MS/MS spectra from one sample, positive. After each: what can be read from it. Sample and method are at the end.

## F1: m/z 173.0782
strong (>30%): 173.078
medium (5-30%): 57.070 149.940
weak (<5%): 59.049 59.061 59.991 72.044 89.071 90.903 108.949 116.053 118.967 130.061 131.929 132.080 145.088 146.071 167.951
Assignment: Reads as inorganic or metal-containing ion. This scan alone may not settle the call. Estimated probability 0.78. RT = 9.4 min

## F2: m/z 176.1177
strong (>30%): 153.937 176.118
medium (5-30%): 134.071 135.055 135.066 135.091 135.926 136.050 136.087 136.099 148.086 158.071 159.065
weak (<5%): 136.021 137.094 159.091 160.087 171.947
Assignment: Tentative composition C10H14N3+. RT = 9.3 min

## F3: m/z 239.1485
strong (>30%): 89.060 [C4H9O2+ (C6H14O4 lost)] 133.086 [C6H13O3+ (C4H10O3 lost)]
medium (5-30%): 69.070 [C5H9+ (C5H14O6 lost)] 91.054 [C7H7+ (C3H16O6 lost)] 239.150 [C10H23O6+ (precursor)]
weak (<5%): 90.976
Assignment: Tentatively pentaethylene glycol, OCCOCCOCCOCCOCCO (C10H22O6, [M+H]+). Likely class: Organooxygen compounds. Estimated probability 0.66. RT = 9.4 min.
Possible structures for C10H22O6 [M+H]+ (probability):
pentaethylene glycol, OCCOCCOCCOCCOCCO 0.66
something else 0.34

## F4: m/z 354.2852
strong (>30%): 103.075 [C5H11O2+]
medium (5-30%): 59.050 [C3H7O+] 87.044 [C4H7O2+] 91.057 163.133 [C8H19O3+ (C9H21NO3 lost)] 308.898
weak (<5%): 218.868 285.009
Assignment: Likely formula C17H36O6 ([M+NH4]+, ion C17H40NO6+). Likely class: Organooxygen compounds. Estimated probability 0.73. RT = 9.4 min.
Possible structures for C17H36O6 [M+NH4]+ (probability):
CCCCOCCOCCOCOCCOCCOCCCC 0.21
CCCCCCOCCOCCOCCOCCOCCOC 0.07
something else 0.72

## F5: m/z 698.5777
strong (>30%): 57.070 [C4H9+] 89.060
medium (5-30%): 59.050 [C3H7O+] 69.070 [C5H9+] 71.086 [C5H11+] 73.065 [C4H9O+] 85.101 [C6H13+] 87.044 [C4H7O2+] 97.101 [C7H13+] 131.106 [C7H15O2+] 257.247 [C16H33O2+] 315.289 [C19H39O3+]
weak (<5%): 117.091 [C6H13O2+] 147.102 [C7H15O3+]
Assignment: [M+NH4]+ of C37H76O10; a weak lead is CCCCCCCCCCCCCCOCC(C)OCC(C)OCC(C)OCC(C)OCC(C)OCCOCCOCCOCCO or something close to it. Estimated probability 0.52. RT = 9.4 min

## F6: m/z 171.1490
strong (>30%): 72.045 [C3H6NO+ (C6H13N lost)] 89.071 [C3H9N2O+ (C6H10 lost)] 171.149 [C9H19N2O+ (precursor)]
medium (5-30%): 57.070 [C4H9+ (C5H10N2O lost)] 72.937 83.085 [C6H11+ (C3H8N2O lost)] 88.939 106.949 116.972 130.061 130.159 147.969 148.977
Assignment: Tentatively 3-Cyclohexyl-1,1-dimethylurea, CN(C)C(=O)NC1CCCCC1 (C9H18N2O, [M+H]+). Estimated probability 0.52. RT = 9.4 min.
Possible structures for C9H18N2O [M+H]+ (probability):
3-Cyclohexyl-1,1-dimethylurea, CN(C)C(=O)NC1CCCCC1 0.52
something else 0.48

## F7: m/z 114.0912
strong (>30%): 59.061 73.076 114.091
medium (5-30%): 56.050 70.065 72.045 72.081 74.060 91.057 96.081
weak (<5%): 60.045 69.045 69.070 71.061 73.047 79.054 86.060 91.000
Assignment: Likely formula C6H11NO ([M+H]+, ion C6H12NO+). RT = 9.4 min

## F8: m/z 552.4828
strong (>30%): 57.070 [C4H9+] 59.050 [C3H7O+] 71.086 [C5H11+] 85.101 [C6H13+] 89.060
medium (5-30%): 57.034 [C3H5O+] 69.070 [C5H9+] 80.948 90.976 97.101 [C7H13+] 98.084 99.116 [C7H15+] 117.091 [C6H13O2+] 131.106 [C7H15O2+] 279.100 282.278 [C18H36NO+] 285.278 [C18H37O2+] 374.075
Assignment: Likely formula C30H62O7 ([M+NH4]+, ion C30H66NO7+). Estimated probability 0.79. RT = 9.4 min.
Possible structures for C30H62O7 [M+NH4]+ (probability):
CCCCCCCCCCCCOCC(C)OCC(C)OCC(C)OCC(C)OCC(C)OCC(C)O 0.38
CCCCCCCCCCCCCCCOCC(C)OCC(C)OCC(C)OCCOCCOCCO 0.05
something else 0.57

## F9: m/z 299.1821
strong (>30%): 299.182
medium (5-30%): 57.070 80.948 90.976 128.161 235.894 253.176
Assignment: Reads as inorganic or metal-containing ion. This scan alone may not settle the call. Estimated probability 0.78. RT = 9.3 min

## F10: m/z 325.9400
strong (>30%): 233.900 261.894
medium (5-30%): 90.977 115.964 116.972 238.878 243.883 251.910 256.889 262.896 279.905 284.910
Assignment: Reads as inorganic or metal-containing ion. Estimated probability 0.80. RT = 9.4 min

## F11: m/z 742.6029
strong (>30%): 57.070 [C4H9+] 71.086 [C5H11+] 85.101 [C6H13+] 89.060
medium (5-30%): 59.050 [C3H7O+] 69.070 [C5H9+] 73.065 [C4H9O+] 87.044 [C4H7O2+] 97.101 [C7H13+] 99.117 [C7H15+] 111.117 [C8H15+] 113.132 [C8H17+] 117.091 [C6H13O2+] 133.086 169.195 [C12H25+] 175.131 213.221 [C14H29O+] 301.272 [C18H37O3+]
Assignment: Likely formula C39H80O11 ([M+NH4]+, ion C39H84NO11+). Estimated probability 0.87. RT = 9.4 min.
Possible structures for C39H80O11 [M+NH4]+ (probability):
CCCCCCCCCCCCOCCOCCOCCOCCOCCOCCOCCOCCOCCOCCOCCCCCCC 0.05
CCCCCCCCCCCCOCCOCCOCCOCC(C)OCC(C)OCC(C)OCC(C)OCC(C)OCC(C)OCC(C)O (in silico) 0.05
CCCCCCCCCCCCOCC(C)OCC(C)OCC(C)OCC(C)OCC(C)OCC(C)OCC(C)OCCOCCOCCO (in silico) 0.03
something else 0.87

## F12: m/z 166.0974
strong (>30%): 124.087 [C6H10N3+ (C2H2O lost)] 125.082 166.097 [C8H12N3O+ (precursor)]
medium (5-30%): 83.060 [C4H7N2+ (C4H5NO lost)] 84.946 102.956 107.060 [C6H7N2+ (C2H5NO lost)] 116.972 125.071 [C6H9N2O+ (C2H3N lost)] 125.090 125.972 142.967 148.087 [C8H10N3+ (H2O lost)] 149.071 [C8H9N2O+ (NH3 lost)]
weak (<5%): 59.061 [C2H7N2+ (C6H5NO lost)] 84.044 [C4H6NO+ (C4H6N2 lost)] 149.082
Assignment: Likely formula C8H11N3O ([M+H]+, ion C8H12N3O+). Estimated probability 0.86. RT = 9.4 min.
Possible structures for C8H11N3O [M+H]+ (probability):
N-(2,5-dimethylpyrimidin-4-yl)acetamide, CC(=O)Nc1nc(C)ncc1C (in silico) 0.09
CC(=O)Nc1cnc(C)nc1C (in silico) 0.04
CC(=O)Nc1nc(C)cnc1C (in silico) 0.04
something else 0.83

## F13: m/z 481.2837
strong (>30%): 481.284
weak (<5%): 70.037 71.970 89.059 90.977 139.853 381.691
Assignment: The ion is C28H43NaO3P+. Another ion of the same compound would help confirm this. RT = 9.5 min

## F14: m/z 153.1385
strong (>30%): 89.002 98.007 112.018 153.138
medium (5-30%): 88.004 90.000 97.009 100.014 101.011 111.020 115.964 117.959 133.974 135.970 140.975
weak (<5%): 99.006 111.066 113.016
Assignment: The ion is C9H17N2+. Another ion of the same compound would help confirm this. Much of the strong signal is not assigned to this ion. RT = 9.4 min

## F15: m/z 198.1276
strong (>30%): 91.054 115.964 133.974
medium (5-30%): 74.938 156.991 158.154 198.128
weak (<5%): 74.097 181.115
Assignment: The ion is C14H16N+. Much of the strong signal is not assigned to this ion. RT = 9.3 min

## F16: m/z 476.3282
strong (>30%): 235.052 [C12H12O3P+] 291.114 [C16H20O3P+ (C12H27N lost)] 347.177 [C20H28O3P+ (C8H19N lost)] 403.239 [C24H36O3P+ (C4H11N lost)]
medium (5-30%): 57.070 [C4H9+] 348.181 404.240 459.300 [C28H44O3P+ (NH3 lost)]
Assignment: Tentatively bis(2,4-ditert-butylphenyl) hydrogen phosphite, CC(C)(C)c1ccc(OP(O)Oc2ccc(C(C)(C)C)cc2C(C)(C)C)c(C(C)(C)C)c1 (C28H43O3P, [M+NH4]+). Estimated probability 0.59. RT = 9.5 min.
Possible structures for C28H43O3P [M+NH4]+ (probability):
bis(2,4-ditert-butylphenyl) hydrogen phosphite, CC(C)(C)c1ccc(OP(O)Oc2ccc(C(C)(C)C)cc2C(C)(C)C)c(C(C)(C)C)c1 0.59
something else 0.41

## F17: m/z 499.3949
strong (>30%): 499.396 [C27H56NaO6+ (precursor)]
medium (5-30%): 107.049 [C7H7O+]
weak (<5%): 56.996 [C2HO2+] 57.070 [C4H9+] 90.976 163.112 [C11H15O+] 247.169 312.902 353.904
Assignment: Likely formula C27H56O6 ([M+Na]+, ion C27H56NaO6+). Another ion of the same compound would help confirm this. Estimated probability 0.80. RT = 9.3 min

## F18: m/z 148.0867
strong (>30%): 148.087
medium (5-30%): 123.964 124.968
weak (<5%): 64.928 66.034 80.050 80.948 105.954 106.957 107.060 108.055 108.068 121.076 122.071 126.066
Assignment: Tentative composition C8H10N3+. RT = 9.4 min

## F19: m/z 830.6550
strong (>30%): 57.070 [C4H9+] 71.086 [C5H11+] 85.101 [C6H13+] 89.060 [C4H9O2+]
medium (5-30%): 59.050 [C3H7O+] 69.070 [C5H9+] 73.065 [C4H9O+] 87.044 [C4H7O2+] 97.101 [C7H13+] 99.117 [C7H15+] 111.117 [C8H15+] 117.091 [C6H13O2+] 131.106 [C7H15O2+] 133.086 [C6H13O3+] 175.133 [C9H19O3+] 177.111 [C8H17O4+] 257.247 [C16H33O2+] 301.273 [C18H37O3+]
Assignment: Tentative composition C43H92NO13+. Estimated probability 0.61. RT = 9.3 min

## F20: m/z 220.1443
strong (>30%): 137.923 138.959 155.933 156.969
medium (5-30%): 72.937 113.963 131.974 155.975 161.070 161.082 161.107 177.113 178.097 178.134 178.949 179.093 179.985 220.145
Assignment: Neutral losses: C2H2O to 178.134. By mass alone: 161.107 C10H13N2+. RT = 9.3 min

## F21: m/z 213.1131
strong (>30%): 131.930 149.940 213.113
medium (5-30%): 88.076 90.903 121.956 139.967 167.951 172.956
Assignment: Reads as inorganic or metal-containing ion. This scan alone may not settle the call. Estimated probability 0.78. RT = 9.4 min

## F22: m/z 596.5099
strong (>30%): 57.070 [C4H9+] 59.050 [C3H7O+] 71.086 [C5H11+] 85.101 [C6H13+] 87.080 [C5H11O+] 103.075 [C5H11O2+]
medium (5-30%): 69.070 [C5H9+] 89.060 97.101 [C7H13+] 99.117 [C7H15+] 105.081 111.117 [C8H15+] 117.091 [C6H13O2+] 271.262 [C17H35O2+] 329.305 346.382 593.347
weak (<5%): 88.902
Assignment: [M+NH4]+ of C32H66O8; a weak lead is CCCCCCCCCCCCCOCC(C)OCC(C)OCC(C)OCC(C)OCC(C)OCCOCCO or something close to it. Estimated probability 0.51. RT = 9.3 min.
Possible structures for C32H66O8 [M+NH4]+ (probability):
CCCCCCCCCCCCCOCC(C)OCC(C)OCC(C)OCC(C)OCC(C)OCCOCCO 0.25
CCCCCCCCCCCCCCOCC(C)OCC(C)OCC(C)OCC(C)OCCOCCOCCO 0.03
something else 0.72

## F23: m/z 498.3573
strong (>30%): 107.049 [C7H7O+] 163.111 [C11H15O+] 219.174 [C15H23O+] 247.169 [C16H23O2+] 285.148 [C18H21O3+]
medium (5-30%): 57.070 [C4H9+] 115.964 191.107 [C12H15O2+] 229.086 [C14H13O3+] 341.207 369.205 [C23H29O4+ (C8H19N lost)]
weak (<5%): 59.050 [C3H7O+] 135.954 183.234 394.777 411.979
Assignment: Likely formula C31H44O4 ([M+NH4]+, ion C31H48NO4+). Estimated probability 0.88. RT = 9.3 min

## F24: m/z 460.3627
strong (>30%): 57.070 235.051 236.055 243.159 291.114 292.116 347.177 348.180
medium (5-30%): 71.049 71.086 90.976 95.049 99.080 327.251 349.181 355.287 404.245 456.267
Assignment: The ion is C25H50NO6+. This scan alone may not settle the call. Much of the strong signal is not assigned to this ion. RT = 9.4 min

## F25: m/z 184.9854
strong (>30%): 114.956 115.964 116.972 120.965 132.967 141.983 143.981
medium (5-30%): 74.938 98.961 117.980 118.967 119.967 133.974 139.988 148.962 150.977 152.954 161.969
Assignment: Reads as inorganic or metal-containing ion. Estimated probability 0.80. RT = 9.4 min

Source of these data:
Source given for the study: food fermentation metagenome
Acquired on: Q Exactive
Preparation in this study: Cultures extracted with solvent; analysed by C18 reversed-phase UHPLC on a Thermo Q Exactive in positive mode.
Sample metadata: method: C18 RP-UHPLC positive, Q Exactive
Dataset: cheese cultures - Jan 2018
MassIVE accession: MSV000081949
